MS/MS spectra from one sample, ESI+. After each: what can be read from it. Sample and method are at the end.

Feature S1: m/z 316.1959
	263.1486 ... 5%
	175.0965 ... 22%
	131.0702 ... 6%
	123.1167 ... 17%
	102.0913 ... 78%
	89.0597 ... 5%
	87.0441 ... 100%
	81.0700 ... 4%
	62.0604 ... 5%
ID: Tentative composition C12H30NO8+. This ion alone may not settle the call. (p = 0.87). tR 1.6 min.

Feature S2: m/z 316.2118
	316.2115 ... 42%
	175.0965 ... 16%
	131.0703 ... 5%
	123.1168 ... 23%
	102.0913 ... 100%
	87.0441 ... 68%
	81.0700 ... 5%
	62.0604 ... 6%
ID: Likely formula C16H29NO5 ([M+H]+, ion C16H30NO5+). (p = 0.82). tR 1.6 min.
Chance of each structure for C16H29NO5 [M+H]+: COC(=O)CCC(=O)OCCN1C(C)(C)CC(O)CC1(C)C (0.20); CC1(C)CC(OC(=O)CCCC(=O)O)CC(C)(C)N1CCO (in silico) (0.10); none of these (0.70)

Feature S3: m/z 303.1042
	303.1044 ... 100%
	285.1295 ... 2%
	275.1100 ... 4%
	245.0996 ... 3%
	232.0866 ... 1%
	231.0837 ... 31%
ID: Likely formula C11H20O8 ([M+Na]+, ion C11H20NaO8+). A better scan would help confirm this. (p = 0.73). tR 1.6 min.

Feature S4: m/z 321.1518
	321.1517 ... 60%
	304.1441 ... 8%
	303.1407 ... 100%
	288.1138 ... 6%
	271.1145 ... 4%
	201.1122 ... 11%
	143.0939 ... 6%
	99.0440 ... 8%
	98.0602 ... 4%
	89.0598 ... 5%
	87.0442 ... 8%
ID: Tentative composition C12H26NaO8+. (p = 0.58). tR 1.6 min.

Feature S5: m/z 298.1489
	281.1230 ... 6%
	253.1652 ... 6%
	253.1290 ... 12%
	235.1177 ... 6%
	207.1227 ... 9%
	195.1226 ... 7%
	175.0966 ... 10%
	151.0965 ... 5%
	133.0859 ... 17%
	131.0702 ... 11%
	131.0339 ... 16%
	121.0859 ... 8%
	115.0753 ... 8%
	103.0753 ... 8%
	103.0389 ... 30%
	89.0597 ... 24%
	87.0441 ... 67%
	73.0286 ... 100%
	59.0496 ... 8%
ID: Tentative composition C11H24NO8+. (p = 0.53). tR 1.6 min.
Chance of each structure for C11H20O8 [M+NH4]+: O=COCCOCCOCCOCCOCC(=O)O (in silico) (0.10); none of these (0.90)

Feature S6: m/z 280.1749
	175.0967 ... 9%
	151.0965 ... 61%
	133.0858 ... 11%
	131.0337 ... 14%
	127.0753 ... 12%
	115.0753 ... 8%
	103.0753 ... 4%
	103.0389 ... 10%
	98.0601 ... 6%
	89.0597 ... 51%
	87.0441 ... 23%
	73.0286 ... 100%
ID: Tentative composition C12H26NO6+. (p = 0.84). tR 1.6 min.

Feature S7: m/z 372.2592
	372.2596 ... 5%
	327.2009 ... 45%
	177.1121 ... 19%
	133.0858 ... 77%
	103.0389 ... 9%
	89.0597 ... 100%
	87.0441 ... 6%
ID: Likely formula C16H34O8 ([M+NH4]+, ion C16H38NO8+). Likely class: Organooxygen compounds. (p = 0.87). tR 1.6 min.
Chance of each structure for C16H34O8 [M+NH4]+: CCOCCOCCOCCOCCOCCOCCOCCO (0.30); CCC(O)COCCOCCOCCOCCOCCOCCO (0.05); none of these (0.65)

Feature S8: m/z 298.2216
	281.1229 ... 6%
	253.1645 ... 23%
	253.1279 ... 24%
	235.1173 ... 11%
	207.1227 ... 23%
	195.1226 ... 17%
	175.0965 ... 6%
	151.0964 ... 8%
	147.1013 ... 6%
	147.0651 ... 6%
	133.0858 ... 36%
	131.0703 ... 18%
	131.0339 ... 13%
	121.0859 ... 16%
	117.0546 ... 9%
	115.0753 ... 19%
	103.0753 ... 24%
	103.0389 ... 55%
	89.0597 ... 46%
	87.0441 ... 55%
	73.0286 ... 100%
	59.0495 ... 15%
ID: Likely formula C13H28O6 ([M+NH4]+, ion C13H32NO6+). A better scan would help confirm this. (p = 0.80). tR 1.7 min.

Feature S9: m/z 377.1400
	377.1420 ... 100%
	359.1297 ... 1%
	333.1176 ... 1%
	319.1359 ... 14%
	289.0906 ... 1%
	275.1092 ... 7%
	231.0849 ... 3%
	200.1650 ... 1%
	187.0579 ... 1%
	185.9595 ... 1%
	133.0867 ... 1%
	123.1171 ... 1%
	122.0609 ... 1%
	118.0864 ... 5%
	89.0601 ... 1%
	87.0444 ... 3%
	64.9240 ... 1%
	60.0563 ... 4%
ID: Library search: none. No confident formula. Neutral losses: H2O to 359.1297. Small ions: 123.1171 C9H15+, 118.0864 C5H12NO2+, 89.0601 C4H9O2+, 87.0444 C4H7O2+. tR 1.7 min.

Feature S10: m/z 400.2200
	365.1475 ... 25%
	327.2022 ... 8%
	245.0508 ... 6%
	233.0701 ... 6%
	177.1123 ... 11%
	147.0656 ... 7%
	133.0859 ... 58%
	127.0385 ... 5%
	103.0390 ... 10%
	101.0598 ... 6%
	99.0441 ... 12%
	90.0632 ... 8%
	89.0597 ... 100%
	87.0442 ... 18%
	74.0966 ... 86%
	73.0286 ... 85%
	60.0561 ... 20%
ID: Likely formula C17H29N5O6 ([M+H]+, ion C17H30N5O6+). Likely class: Carboxylic acids and derivatives. A better scan would help confirm this. (p = 0.87). tR 1.7 min.
Chance of each structure for C17H29N5O6 [M+H]+: CCCC=CC(=O)NC(CCCNC(=N)N)C(=O)NC(CCC(=O)O)C(=O)O (in silico) (0.16); none of these (0.84)

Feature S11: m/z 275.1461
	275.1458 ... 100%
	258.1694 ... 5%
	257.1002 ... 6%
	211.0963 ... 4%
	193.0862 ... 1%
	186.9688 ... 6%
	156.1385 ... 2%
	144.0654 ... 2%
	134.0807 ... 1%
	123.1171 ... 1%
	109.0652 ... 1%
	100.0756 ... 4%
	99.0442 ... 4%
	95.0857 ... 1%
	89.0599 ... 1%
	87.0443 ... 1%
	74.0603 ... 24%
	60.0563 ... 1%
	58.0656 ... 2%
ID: Composition C11H24NaO6+; not identified further. This ion alone may not settle the call. tR 1.7 min.

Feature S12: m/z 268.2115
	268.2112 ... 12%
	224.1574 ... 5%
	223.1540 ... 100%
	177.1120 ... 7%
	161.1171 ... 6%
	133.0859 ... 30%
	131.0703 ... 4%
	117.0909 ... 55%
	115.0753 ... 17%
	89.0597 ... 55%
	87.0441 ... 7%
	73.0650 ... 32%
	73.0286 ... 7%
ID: Likely formula C12H26O5 ([M+NH4]+, ion C12H30NO5+). Likely class: Organooxygen compounds. (p = 0.87). tR 1.7 min.
Chance of each structure for C12H26O5 [M+NH4]+: 3,6,9,12,15-Pentaoxaheptadecane, CCOCCOCCOCCOCCOCC (0.10); none of these (0.90)

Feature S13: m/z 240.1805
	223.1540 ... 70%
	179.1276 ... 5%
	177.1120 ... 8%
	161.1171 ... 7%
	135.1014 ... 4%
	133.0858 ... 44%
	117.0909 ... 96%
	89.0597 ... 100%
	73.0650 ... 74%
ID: Likely 3,6,9,12-Tetraoxatetradecan-1-ol, CCOCCOCCOCCOCCO (C10H22O5, [M+NH4]+). Likely class: Organooxygen compounds. (p = 0.75). tR 1.7 min.
Chance of each structure for C10H22O5 [M+NH4]+: 3,6,9,12-Tetraoxatetradecan-1-ol, CCOCCOCCOCCOCCO (0.75); none of these (0.25)

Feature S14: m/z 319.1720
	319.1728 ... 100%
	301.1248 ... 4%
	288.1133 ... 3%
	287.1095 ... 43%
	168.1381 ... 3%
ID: Composition C13H28NaO7+; not identified further. This ion alone may not settle the call. tR 1.7 min.

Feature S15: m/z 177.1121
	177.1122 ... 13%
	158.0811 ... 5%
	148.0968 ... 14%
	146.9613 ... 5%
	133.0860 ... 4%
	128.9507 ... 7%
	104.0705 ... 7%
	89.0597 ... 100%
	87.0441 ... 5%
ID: Tentative composition C8H17O4+. (p = 0.88). tR 1.7 min.

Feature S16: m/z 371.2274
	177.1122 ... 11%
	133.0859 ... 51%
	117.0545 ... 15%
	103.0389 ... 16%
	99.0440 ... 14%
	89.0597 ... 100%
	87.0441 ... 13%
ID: Likely Octaethylene glycol, OCCOCCOCCOCCOCCOCCOCCOCCO (C16H34O9, [M+H]+). Likely class: Organooxygen compounds. (p = 0.71). tR 1.8 min.
Chance of each structure for C16H34O9 [M+H]+: Octaethylene glycol, OCCOCCOCCOCCOCCOCCOCCOCCO (0.71); none of these (0.29)

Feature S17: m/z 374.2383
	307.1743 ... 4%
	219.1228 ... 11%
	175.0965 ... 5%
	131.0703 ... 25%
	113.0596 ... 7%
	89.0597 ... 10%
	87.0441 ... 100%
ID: Tentative composition C15H36NO9+. (p = 0.66). tR 1.8 min.
Chance of each structure for C15H32O9 [M+NH4]+: COC(O)COCCOCCOCCOCCOCCOCCO (0.41); none of these (0.59)

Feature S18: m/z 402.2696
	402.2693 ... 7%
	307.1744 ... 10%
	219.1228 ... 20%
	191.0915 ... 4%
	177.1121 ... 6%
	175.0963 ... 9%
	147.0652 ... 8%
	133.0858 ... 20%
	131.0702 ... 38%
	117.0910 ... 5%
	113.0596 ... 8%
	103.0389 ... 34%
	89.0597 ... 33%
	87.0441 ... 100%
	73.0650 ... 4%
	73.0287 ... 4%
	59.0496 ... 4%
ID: Likely formula C17H36O9 ([M+NH4]+, ion C17H40NO9+). Likely class: Organooxygen compounds. (p = 0.81). tR 1.8 min.
Chance of each structure for C17H36O9 [M+NH4]+: COCCOCCOCCOCCOCCOCCOCCOCCO (0.28); none of these (0.72)

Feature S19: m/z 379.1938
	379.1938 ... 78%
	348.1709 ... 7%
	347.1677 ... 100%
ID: Likely formula C15H32O9 ([M+Na]+, ion C15H32NaO9+). This ion alone may not settle the call. (p = 0.83). tR 1.8 min.

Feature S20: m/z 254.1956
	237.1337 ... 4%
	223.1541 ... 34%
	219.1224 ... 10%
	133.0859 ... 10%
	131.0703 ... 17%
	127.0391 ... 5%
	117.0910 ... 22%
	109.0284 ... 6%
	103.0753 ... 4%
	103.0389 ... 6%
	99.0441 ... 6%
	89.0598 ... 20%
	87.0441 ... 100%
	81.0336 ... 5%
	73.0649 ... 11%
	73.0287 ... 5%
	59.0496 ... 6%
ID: Tentative composition C11H28NO5+. A better scan would help confirm this. (p = 0.68). tR 1.8 min.
Chance of each structure for C11H24O5 [M+NH4]+: 1-[2-[2-(2-ethoxyethoxy)ethoxy]ethoxy]-2-methoxyethane, CCOCCOCCOCCOCCOC (0.15); none of these (0.85)

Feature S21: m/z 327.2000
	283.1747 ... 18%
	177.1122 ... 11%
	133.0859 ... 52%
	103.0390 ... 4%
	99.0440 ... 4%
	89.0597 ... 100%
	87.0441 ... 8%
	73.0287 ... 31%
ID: Likely heptaethylene glycol, OCCOCCOCCOCCOCCOCCOCCO (C14H30O8, [M+H]+). Likely class: Organooxygen compounds. (p = 0.73). tR 1.8 min.
Chance of each structure for C14H30O8 [M+H]+: heptaethylene glycol, OCCOCCOCCOCCOCCOCCOCCO (0.73); none of these (0.27)

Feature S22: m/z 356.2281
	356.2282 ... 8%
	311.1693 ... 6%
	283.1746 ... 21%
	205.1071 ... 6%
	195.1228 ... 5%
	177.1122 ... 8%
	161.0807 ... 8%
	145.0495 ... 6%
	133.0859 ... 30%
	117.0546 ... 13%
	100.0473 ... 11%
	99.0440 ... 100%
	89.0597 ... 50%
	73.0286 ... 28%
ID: Tentative composition C15H34NO8+. (p = 0.51). tR 1.8 min.
Chance of each structure for C15H30O8 [M+NH4]+: CCOC(=O)CCOCCOCCOCCOCCOCCO (0.06); O=CCCOCCOCCOCCOCCOCCOCCO (in silico) (0.05); OCCOCCOCCOCCOCCOCCOCC1CO1 (0.04); none of these (0.85)

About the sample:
Source given for the study: environmental samples
MS platform: Q Exactive
Preparation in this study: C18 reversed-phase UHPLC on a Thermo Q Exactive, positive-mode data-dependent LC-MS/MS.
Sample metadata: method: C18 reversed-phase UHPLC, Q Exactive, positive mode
Dataset: EMP 500 Metabolomics
Keywords: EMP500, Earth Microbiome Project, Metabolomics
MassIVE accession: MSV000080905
